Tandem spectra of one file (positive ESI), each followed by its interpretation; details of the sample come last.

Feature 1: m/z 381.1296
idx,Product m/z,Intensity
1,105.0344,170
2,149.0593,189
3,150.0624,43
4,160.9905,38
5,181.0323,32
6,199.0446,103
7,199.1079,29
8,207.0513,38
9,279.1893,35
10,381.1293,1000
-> Ion formula C20H22NaO6+; adduct and structure open. This scan alone may not settle the call. RT 384 s.

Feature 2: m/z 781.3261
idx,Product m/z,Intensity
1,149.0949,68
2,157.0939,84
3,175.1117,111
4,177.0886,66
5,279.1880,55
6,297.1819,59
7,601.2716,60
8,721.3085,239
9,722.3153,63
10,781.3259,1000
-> Tentative composition C36H54NaO17+. This scan alone may not settle the call. RT 355 s.

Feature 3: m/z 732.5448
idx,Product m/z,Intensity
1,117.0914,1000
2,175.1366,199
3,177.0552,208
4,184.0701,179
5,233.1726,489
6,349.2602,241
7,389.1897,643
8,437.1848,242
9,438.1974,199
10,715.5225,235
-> Tentative composition C36H78NO13+. RT 367 s.

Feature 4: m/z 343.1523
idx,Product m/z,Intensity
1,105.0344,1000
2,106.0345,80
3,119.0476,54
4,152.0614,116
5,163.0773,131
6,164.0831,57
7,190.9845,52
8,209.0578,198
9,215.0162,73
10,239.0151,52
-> Tentative composition C20H23O5+. RT 353 s.

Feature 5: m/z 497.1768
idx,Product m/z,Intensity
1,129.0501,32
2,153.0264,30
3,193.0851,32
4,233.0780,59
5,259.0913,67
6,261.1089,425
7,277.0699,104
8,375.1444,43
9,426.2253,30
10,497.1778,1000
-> Tentative composition C25H30NaO9+. RT 351 s.
Assigned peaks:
- m/z 193.0851 C11H13O3+
- m/z 233.0780 C11H14NaO4+
- m/z 261.1089 C13H18NaO4+
- m/z 277.0699 C14H13O6+
- m/z 375.1444 C20H23O7+
- m/z 497.1778 C25H30NaO9+ (precursor)

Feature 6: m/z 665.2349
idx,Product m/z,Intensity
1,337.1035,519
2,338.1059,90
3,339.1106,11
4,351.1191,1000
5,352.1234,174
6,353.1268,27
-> Ranked ion formulas (unconfirmed): C25H42N2NaO17+, score 0.10. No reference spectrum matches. RT 401 s.

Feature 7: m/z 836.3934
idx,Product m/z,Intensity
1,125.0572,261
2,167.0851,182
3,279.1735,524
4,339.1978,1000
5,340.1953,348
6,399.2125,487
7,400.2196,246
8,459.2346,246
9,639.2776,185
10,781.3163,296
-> Tentative composition C38H62NO19+. Another ion of the same compound would help confirm this. RT 353 s.

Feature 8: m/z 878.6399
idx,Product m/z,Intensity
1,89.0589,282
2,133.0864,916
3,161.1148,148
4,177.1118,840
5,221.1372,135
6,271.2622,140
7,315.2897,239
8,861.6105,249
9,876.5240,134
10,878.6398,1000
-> Likely CCCCCCCCCCCCCOCCOCCOCCOCCOCCOCCOCCOCCOCCOCCOCCOCCOCCOCCOCCO or a close isomer (C43H88O16, [M+NH4]+). Class: Organooxygen compounds. RT 435 s.
Possible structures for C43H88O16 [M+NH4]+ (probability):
- CCCCCCCCCCCCCOCCOCCOCCOCCOCCOCCOCCOCCOCCOCCOCCOCCOCCOCCOCCO: 0.71
- not listed: 0.29
Assigned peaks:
- m/z 89.0589 C4H9O2+
- m/z 133.0864 C6H13O3+
- m/z 177.1118 C8H17O4+
- m/z 221.1372 C10H21O5+
- m/z 271.2622 C17H35O2+
- m/z 315.2897 C19H39O3+
- m/z 861.6105 C43H89O16+
- m/z 878.6398 C43H92NO16+ (precursor)

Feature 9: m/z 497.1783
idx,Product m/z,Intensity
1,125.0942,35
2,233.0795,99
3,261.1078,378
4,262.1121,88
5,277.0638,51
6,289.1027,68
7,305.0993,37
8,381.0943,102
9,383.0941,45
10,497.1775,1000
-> Tentative composition C25H30NaO9+. This scan alone may not settle the call. RT 350 s.
Assigned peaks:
- m/z 125.0942 C6H14NaO+
- m/z 233.0795 C13H13O4+
- m/z 261.1078 C13H18NaO4+
- m/z 289.1027 C14H18NaO5+
- m/z 305.0993 C14H18NaO6+
- m/z 381.0943 C19H18NaO7+
- m/z 497.1775 C25H30NaO9+ (precursor)

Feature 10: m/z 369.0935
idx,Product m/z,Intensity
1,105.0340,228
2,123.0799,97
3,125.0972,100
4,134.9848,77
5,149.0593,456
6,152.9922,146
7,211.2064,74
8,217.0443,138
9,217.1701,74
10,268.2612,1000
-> Tentative composition C18H18NaO7+. Some main peaks are unassigned, so the spectrum may be mixed. RT 365 s.

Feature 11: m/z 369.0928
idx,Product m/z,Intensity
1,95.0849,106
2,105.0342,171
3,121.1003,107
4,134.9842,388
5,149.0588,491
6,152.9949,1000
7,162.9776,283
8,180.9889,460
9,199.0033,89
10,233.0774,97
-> Tentative composition C18H18NaO7+. This scan alone may not settle the call. RT 362 s.
Assigned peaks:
- m/z 95.0849 C7H11+
- m/z 105.0342 C7H5O+
- m/z 121.1003 C9H13+
- m/z 149.0588 C9H9O2+
- m/z 233.0774 C11H14NaO4+

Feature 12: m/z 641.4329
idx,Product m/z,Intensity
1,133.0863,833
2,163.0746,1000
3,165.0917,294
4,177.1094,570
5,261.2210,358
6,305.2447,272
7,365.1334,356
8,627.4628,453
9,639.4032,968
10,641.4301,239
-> Small ions: 133.0863 C6H13O3+. No formula scored well. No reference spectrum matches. RT 431 s.

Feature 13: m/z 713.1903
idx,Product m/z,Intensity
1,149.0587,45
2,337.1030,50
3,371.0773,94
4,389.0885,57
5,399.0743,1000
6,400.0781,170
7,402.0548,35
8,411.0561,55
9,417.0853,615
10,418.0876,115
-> Ranked ion formulas (unconfirmed): C23H41N2O21S+, score 0.39. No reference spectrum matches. RT 384 s.

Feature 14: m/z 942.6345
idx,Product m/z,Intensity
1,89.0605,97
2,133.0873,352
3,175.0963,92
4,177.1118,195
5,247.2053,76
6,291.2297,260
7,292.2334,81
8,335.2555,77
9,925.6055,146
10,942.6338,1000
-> Tentative composition C47H92NO17+. RT 428 s.
Assigned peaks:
- m/z 175.0963 C8H15O4+
- m/z 177.1118 C8H17O4+
- m/z 247.2053 C17H27O+
- m/z 291.2297 C19H31O2+
- m/z 335.2555 C21H35O3+
- m/z 925.6055 C47H89O17+
- m/z 942.6338 C47H92NO17+ (precursor)

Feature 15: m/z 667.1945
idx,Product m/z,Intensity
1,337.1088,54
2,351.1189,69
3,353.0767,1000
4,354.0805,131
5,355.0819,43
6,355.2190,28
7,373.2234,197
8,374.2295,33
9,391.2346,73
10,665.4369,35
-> Ranked ion formulas (unconfirmed): C29H35N2O16+, score 0.20. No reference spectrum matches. RT 384 s.

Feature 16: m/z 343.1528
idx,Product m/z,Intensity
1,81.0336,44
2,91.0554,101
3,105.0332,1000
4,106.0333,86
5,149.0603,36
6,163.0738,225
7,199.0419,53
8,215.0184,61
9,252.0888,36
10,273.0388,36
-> Likely Di(propylene glycol) dibenzoate, CC(COCC(C)OC(=O)c1ccccc1)OC(=O)c1ccccc1 or a close isomer (C20H22O5, [M+H]+). RT 351 s.
Possible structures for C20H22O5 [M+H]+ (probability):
- Di(propylene glycol) dibenzoate, CC(COCC(C)OC(=O)c1ccccc1)OC(=O)c1ccccc1: 0.36
- 2-(2-benzoyloxypropoxy)propyl benzoate, CC(COC(=O)c1ccccc1)OCC(C)OC(=O)c1ccccc1: 0.24
- 3-(2-benzoyloxypropoxy)propyl benzoate, CC(COCCCOC(=O)c1ccccc1)OC(=O)c1ccccc1: 0.08
- not listed: 0.32
Assigned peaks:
- m/z 81.0336 C5H5O+
- m/z 105.0332 C7H5O+

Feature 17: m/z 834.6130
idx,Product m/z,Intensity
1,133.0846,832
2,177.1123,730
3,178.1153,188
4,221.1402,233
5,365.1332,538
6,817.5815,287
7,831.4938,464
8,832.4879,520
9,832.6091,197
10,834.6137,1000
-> Tentative composition C41H88NO15+. This scan alone may not settle the call. RT 433 s.

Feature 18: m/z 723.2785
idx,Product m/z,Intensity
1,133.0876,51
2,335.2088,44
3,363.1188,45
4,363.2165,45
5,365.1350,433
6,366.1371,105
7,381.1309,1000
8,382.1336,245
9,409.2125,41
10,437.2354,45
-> Tentative composition C40H44NaO11+. This scan alone may not settle the call. RT 375 s.
Assigned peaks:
- m/z 363.1188 C20H20NaO5+
- m/z 363.2165 C21H31O5+
- m/z 365.1350 C20H22NaO5+
- m/z 409.2125 C27H30NaO2+

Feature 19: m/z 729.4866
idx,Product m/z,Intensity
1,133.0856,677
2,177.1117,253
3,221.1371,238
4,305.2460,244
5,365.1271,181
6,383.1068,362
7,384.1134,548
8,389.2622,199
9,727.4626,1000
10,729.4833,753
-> Small ions: 133.0856 C6H13O3+. No formula scored well. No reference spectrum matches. RT 430 s.

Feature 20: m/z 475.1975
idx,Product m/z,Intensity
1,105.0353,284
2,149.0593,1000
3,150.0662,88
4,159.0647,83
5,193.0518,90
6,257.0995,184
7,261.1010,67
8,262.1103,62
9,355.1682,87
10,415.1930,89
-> Tentative composition C26H27N4O5+. This scan alone may not settle the call. RT 357 s.
Assigned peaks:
- m/z 149.0593 C9H9O2+
- m/z 150.0662 C7H8N3O+
- m/z 159.0647 C7H11O4+
- m/z 257.0995 C10H15N3O5+•
- m/z 261.1010 C17H13N2O+

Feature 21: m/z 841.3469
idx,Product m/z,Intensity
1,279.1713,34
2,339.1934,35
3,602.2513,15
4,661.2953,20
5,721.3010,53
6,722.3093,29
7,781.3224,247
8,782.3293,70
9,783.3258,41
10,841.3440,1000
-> Tentative composition C38H58NaO19+. This scan alone may not settle the call. RT 354 s.
Assigned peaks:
- m/z 279.1713 C18H24NaO+
- m/z 781.3224 C36H54NaO17+
- m/z 841.3440 C38H58NaO19+ (precursor)

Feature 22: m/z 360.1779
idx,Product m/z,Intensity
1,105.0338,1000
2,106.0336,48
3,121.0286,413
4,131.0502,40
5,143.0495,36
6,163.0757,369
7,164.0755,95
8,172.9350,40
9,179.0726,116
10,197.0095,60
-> Tentatively Di(propylene glycol) dibenzoate, CC(COCC(C)OC(=O)c1ccccc1)OC(=O)c1ccccc1 or a related isomer (C20H22O5, [M+NH4]+). RT 380 s.
Possible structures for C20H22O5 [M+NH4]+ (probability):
- Di(propylene glycol) dibenzoate, CC(COCC(C)OC(=O)c1ccccc1)OC(=O)c1ccccc1: 0.17
- 2-(2-benzoyloxypropoxy)propyl benzoate, CC(COC(=O)c1ccccc1)OCC(C)OC(=O)c1ccccc1: 0.16
- 3-(3-benzoyloxypropoxy)propyl benzoate, O=C(OCCCOCCCOC(=O)c1ccccc1)c1ccccc1: 0.04
- not listed: 0.63
Assigned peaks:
- m/z 105.0338 C7H5O+
- m/z 121.0286 C7H5O2+
- m/z 163.0757 C10H11O2+
- m/z 179.0726 C13H9N+•

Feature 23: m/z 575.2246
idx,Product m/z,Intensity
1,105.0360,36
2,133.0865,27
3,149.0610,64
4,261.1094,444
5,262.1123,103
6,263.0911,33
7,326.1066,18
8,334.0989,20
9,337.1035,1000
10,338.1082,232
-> Tentative composition C31H36NaO9+. RT 387 s.
Assigned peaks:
- m/z 261.1094 C13H18NaO4+
- m/z 337.1035 C18H18NaO5+

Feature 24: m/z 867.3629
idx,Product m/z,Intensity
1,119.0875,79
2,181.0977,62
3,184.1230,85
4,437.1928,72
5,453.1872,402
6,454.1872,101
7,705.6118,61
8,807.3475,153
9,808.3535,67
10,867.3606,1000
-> No formula scored well. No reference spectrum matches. RT 367 s.

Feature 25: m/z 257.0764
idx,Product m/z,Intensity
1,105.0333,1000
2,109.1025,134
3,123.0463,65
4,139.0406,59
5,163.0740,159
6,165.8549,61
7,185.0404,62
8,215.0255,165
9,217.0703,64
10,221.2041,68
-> Ranked ion formulas (unconfirmed): C10H13N2O6+, score 0.12. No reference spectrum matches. RT 360 s.

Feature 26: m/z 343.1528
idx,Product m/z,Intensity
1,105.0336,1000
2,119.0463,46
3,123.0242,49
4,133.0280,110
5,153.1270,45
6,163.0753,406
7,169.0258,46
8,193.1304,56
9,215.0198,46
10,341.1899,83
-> Likely Di(propylene glycol) dibenzoate, CC(COCC(C)OC(=O)c1ccccc1)OC(=O)c1ccccc1 or a close isomer (C20H22O5, [M+H]+). Class: Benzene and substituted derivatives. RT 368 s.
Possible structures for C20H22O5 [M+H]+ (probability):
- Di(propylene glycol) dibenzoate, CC(COCC(C)OC(=O)c1ccccc1)OC(=O)c1ccccc1: 0.28
- 2-(2-benzoyloxypropoxy)propyl benzoate, CC(COC(=O)c1ccccc1)OCC(C)OC(=O)c1ccccc1: 0.15
- 3-(3-benzoyloxypropoxy)propyl benzoate, O=C(OCCCOCCCOC(=O)c1ccccc1)c1ccccc1: 0.11
- 2-(1-benzoyloxypropan-2-yloxy)propyl benzoate, CC(COC(=O)c1ccccc1)OC(C)COC(=O)c1ccccc1: 0.06
- not listed: 0.40
Assigned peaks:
- m/z 105.0336 C7H5O+
- m/z 133.0280 C8H5O2+
- m/z 153.1270 C10H17O+
- m/z 163.0753 C10H11O2+

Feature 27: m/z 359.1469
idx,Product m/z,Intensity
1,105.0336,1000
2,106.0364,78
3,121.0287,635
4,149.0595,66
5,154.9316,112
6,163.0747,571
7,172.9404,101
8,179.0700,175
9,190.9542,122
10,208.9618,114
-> C20H23O6+; most likely C20H22O6 as [M+H]+. No structure assigned. This scan alone may not settle the call. RT 374 s.
Assigned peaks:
- m/z 105.0336 C7H5O+
- m/z 121.0287 C7H5O2+
- m/z 149.0595 C9H9O2+
- m/z 163.0747 C10H11O2+
- m/z 179.0700 C10H11O3+

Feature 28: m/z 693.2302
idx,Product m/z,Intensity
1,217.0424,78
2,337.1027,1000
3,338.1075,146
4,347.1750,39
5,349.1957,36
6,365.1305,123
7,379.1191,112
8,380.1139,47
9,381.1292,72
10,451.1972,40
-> Tentative composition C31H42NaO16+. This scan alone may not settle the call. RT 363 s.
Assigned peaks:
- m/z 337.1027 C18H18NaO5+
- m/z 379.1191 C13H24NaO11+
- m/z 381.1292 C20H22NaO6+

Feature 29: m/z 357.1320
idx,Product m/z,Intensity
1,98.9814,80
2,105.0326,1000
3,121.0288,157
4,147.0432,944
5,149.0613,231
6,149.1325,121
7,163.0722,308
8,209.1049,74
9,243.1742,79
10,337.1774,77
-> C20H21O6+; most likely C20H20O6 as [M+H]+. No structure assigned. RT 357 s.
Assigned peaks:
- m/z 105.0326 C7H5O+
- m/z 121.0288 C7H5O2+
- m/z 147.0432 C9H7O2+

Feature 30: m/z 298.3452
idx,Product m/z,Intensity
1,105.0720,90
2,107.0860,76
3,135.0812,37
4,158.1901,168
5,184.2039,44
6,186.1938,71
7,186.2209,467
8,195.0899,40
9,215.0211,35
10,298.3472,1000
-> Tentative composition C20H44N+. RT 433 s.
Assigned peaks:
- m/z 158.1901 C10H24N+
- m/z 186.2209 C12H28N+
- m/z 298.3472 C20H44N+ (precursor)

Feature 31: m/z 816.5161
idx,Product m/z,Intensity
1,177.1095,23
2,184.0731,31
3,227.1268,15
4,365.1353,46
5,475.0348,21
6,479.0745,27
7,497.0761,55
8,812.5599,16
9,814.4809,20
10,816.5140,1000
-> Tentative composition C46H75NO9P+. This scan alone may not settle the call. RT 431 s.

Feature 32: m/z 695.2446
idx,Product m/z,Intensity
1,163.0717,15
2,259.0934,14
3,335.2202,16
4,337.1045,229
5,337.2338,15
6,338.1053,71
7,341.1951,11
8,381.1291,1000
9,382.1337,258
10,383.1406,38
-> Ranked ion formulas (unconfirmed): C38H40NaO11+, score 0.24. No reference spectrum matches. RT 371 s.

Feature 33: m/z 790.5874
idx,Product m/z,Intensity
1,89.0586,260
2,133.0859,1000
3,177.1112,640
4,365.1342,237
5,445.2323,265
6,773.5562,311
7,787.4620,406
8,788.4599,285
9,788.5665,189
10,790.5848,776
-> Tentative composition C39H84NO14+. RT 434 s.
Possible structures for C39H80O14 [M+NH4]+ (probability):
- CCCCCCCCCCCCCOCCOCCOCCOCCOCCOCCOCCOCCOCCOCCOCCOCCOCCO: 0.27
- CC(C)CCCCCCCCCCOCCOCCOCCOCCOCCOCCOCCOCCOCCOCCOCCOCCOCCO: 0.03
- not listed: 0.70
Assigned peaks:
- m/z 89.0586 C4H9O2+
- m/z 133.0859 C6H13O3+
- m/z 177.1112 C8H17O4+
- m/z 773.5562 C39H81O14+
- m/z 790.5848 C39H84NO14+ (precursor)

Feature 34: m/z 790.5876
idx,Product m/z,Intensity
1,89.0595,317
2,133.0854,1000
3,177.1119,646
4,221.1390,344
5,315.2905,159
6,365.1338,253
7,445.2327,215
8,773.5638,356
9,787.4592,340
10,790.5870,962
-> Tentative composition C39H84NO14+. RT 435 s.
Assigned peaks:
- m/z 89.0595 C4H9O2+
- m/z 133.0854 C6H13O3+
- m/z 177.1119 C8H17O4+
- m/z 315.2905 C22H37N+•
- m/z 773.5638 C39H81O14+
- m/z 790.5870 C39H84NO14+ (precursor)

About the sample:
Organism or sample type: Homo sapiens
Instrument: maXis
Study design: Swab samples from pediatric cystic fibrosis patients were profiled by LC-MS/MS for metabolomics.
Method: maXis LC-MS/MS
Clinical group: pediatric cystic fibrosis
Data set: Pediatric CF samples
